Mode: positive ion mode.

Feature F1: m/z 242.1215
85.0135;167,86.0702;170,113.0772;160,120.0478;424 "C4H10NOS+ (loss of C8H10O)",125.0421;122 "C7H9S+ (loss of C5H11NO2)",141.0641;208
211.0967;135,225.0939;1000 "C12H17O2S+ (loss of NH3)",226.1013;253,242.1201;920 "C12H20NO2S+ (precursor)"
ID: Ion formula probably C12H20NO2S+. RT 5.3 min.
Structure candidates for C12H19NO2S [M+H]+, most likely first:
- CCSc1cc(OC)c(CCN)cc1OC (46%)
- other (54%)

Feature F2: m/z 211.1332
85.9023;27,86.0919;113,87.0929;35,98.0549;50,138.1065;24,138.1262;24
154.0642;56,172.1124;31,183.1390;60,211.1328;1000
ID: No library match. Formula: undetermined. Precursor loses CO to 183.1390. RT 7.6 min.

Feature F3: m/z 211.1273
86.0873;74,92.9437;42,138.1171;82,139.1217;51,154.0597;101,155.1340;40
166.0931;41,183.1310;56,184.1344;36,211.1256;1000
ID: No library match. Formula: undetermined. Precursor loses CO to 183.1310. RT 7.3 min.

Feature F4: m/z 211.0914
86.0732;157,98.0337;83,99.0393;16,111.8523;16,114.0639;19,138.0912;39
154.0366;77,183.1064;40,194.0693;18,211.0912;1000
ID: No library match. Formula: undetermined. RT 5.5 min.

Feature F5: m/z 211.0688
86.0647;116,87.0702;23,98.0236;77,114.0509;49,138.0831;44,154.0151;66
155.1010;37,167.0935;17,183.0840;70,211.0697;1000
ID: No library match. Formula: undetermined. Low-mass fragments fit 98.0236 C4H4NO2+. RT 4.3 min.

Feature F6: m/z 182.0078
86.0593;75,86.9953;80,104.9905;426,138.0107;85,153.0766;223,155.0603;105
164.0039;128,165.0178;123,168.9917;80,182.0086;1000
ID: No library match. Formula: undetermined. RT 3.8 min.

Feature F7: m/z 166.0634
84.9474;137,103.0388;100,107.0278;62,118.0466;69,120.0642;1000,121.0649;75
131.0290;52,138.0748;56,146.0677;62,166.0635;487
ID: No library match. Formula: undetermined. RT 6.7 min.

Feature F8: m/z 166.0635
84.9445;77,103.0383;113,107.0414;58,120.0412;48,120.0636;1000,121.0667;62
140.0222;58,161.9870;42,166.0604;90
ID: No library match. Candidate ion formulas, none certain: C5H13NO3P+ 0.11. RT 6.6 min.

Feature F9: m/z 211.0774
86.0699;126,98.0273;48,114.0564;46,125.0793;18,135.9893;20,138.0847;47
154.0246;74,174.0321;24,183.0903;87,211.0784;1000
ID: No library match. Formula: undetermined. RT 4.8 min.

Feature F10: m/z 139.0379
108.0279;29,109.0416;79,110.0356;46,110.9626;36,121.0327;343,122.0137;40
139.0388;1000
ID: Ion formula C7H7O3+; adduct and structure open. This scan alone may not settle the call. RT 4.5 min.

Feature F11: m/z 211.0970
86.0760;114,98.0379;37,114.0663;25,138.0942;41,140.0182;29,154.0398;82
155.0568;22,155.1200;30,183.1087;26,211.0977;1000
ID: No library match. Formula: undetermined. RT 5.8 min.

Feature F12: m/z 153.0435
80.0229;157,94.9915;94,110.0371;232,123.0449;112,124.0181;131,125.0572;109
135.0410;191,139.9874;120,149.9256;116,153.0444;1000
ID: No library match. Formula: undetermined. Precursor loses HNCO to 110.0371. RT 4.0 min.

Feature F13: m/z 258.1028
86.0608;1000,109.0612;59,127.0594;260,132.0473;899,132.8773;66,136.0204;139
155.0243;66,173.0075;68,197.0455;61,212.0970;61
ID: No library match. Formula: undetermined. Low-mass fragments fit 86.0608 C4H8NO+. RT 3.7 min.

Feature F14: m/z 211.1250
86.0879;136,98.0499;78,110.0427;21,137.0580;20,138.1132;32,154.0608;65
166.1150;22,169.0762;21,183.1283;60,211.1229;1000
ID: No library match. Formula: undetermined. Precursor loses CO to 183.1283, C3H6 to 169.0762. RT 7.2 min.

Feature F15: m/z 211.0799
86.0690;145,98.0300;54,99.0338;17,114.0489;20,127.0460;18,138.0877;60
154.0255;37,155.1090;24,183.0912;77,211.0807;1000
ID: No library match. Formula: undetermined. RT 4.9 min.

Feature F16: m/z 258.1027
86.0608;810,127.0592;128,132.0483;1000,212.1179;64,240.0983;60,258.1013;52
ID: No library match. Formula: undetermined. Low-mass fragments fit 86.0608 C4H8NO+. RT 3.7 min.

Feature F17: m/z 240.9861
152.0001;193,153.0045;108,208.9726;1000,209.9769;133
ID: Likely inorganic or metal-containing ion. This scan alone may not settle the call. RT 3.6 min.

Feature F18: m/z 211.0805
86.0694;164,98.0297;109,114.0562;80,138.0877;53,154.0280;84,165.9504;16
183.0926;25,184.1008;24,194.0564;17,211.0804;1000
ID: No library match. Formula: undetermined. Low-mass fragments fit 114.0562 C5H8NO2+, 86.0694 C3H8N3+. RT 5.0 min.

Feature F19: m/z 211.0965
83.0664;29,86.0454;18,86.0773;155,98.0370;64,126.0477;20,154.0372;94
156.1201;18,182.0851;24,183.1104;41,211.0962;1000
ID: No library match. Formula: undetermined. RT 5.7 min.

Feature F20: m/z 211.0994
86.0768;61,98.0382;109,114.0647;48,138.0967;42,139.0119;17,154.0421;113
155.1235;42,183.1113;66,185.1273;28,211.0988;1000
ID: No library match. Formula: undetermined. RT 5.9 min.

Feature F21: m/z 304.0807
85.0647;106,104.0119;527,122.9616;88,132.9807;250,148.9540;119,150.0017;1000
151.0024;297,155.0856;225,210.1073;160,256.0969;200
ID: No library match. Formula: undetermined. RT 4.1 min.

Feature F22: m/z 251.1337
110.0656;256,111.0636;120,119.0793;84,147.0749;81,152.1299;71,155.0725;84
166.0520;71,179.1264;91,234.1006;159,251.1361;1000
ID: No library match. Formula: undetermined. Low-mass fragments fit 147.0749 C5H11N2O3+. RT 7.5 min.

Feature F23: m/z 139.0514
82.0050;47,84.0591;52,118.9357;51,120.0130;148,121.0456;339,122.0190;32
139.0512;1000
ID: Ion formula probably C4H12O3P+. RT 5.5 min.

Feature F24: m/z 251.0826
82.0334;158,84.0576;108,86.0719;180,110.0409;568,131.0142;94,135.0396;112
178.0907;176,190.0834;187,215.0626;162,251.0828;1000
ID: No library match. Formula: undetermined. Precursor loses 2 H2O to 215.0626. RT 5.3 min.

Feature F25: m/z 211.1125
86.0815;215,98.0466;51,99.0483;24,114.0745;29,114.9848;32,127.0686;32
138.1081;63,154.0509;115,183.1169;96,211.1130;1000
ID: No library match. Formula: undetermined. Precursor loses CO to 183.1169. RT 6.5 min.

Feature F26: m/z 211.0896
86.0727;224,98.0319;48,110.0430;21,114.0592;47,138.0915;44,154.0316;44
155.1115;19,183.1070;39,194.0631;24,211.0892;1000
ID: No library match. Candidate ion formulas, none certain: C10H15N2OS+ 0.23. Precursor loses NH3 to 194.0631. RT 5.4 min.

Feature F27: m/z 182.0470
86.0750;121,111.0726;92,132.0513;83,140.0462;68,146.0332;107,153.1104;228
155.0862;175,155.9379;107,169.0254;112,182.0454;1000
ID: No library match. Formula: undetermined. RT 6.1 min.

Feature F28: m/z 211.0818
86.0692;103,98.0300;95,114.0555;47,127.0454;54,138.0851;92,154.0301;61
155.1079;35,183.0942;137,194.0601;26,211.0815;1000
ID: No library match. Formula: undetermined. Low-mass fragments fit 114.0555 C5H8NO2+. RT 5.0 min.

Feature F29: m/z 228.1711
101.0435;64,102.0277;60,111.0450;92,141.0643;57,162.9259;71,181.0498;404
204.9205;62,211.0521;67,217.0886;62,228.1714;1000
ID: Ion formula probably C11H22N3O2+. Another ion of the same compound would help confirm this. RT 5.3 min.

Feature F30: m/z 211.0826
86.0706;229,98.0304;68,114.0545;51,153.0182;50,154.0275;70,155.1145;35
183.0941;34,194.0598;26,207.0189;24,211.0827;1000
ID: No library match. Candidate ion formulas, none certain: C8H11N4O3+ 0.90. If right, neutral C8H10N4O3, [M+H]+. Under C8H11N4O3+: fragment formulas: 114.0545 C5H8NO2+, 86.0706 C3H8N3+. RT 5.1 min.

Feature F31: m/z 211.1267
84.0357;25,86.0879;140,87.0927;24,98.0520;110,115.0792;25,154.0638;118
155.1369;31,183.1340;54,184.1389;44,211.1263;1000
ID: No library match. Formula: undetermined. RT 7.3 min.

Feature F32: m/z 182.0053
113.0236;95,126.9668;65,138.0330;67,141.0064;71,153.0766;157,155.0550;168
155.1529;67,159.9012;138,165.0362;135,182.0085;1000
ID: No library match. Formula: undetermined. Low-mass fragments fit 113.0236 C5H5O3+. RT 3.7 min.

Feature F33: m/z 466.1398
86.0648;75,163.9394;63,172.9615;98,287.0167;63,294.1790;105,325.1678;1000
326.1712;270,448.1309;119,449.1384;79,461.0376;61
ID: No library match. Formula: undetermined. Precursor loses H2O to 448.1309. RT 4.6 min.

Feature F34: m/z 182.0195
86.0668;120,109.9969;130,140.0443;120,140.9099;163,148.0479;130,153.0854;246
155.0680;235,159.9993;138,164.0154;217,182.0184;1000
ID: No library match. Formula: undetermined. RT 4.5 min.

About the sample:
Organism or sample type: Escherichia coli
MS platform: maXis 4G
Run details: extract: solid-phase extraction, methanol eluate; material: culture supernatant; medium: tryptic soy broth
Study: AMG Bloom Attack
Tags: bacteria, cultures, bloom
